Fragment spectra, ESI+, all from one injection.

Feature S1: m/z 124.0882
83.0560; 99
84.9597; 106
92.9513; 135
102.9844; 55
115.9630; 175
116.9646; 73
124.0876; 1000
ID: Best ion formula, uncertain: C6H10N3+. A better scan would help confirm this. RT = 496 s

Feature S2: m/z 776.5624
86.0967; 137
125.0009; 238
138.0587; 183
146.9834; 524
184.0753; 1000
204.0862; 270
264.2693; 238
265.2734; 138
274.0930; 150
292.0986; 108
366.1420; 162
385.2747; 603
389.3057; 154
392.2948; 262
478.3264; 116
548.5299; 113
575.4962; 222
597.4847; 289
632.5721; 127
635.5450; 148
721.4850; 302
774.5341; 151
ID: Best ion formula, uncertain: C45H79NO7P+. (p = 0.58). RT = 504 s.
Assigned peaks: 86.0967 C5H12N+; 125.0009 C2H6O4P+; 146.9834 C4H4O4P+; 264.2693 C18H34N+; 389.3057 C25H41O3+; 635.5450 C43H71O3+

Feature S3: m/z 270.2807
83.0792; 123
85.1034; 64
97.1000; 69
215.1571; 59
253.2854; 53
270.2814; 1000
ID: Best ion formula, uncertain: C17H36NO+. A better scan would help confirm this. RT = 505 s

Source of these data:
Organism or sample type: Mus musculus
Mass spectrometer: Bruker impact HD (Q-TOF)
Material: fetal brain
Time: embryonic day 17.5
Study: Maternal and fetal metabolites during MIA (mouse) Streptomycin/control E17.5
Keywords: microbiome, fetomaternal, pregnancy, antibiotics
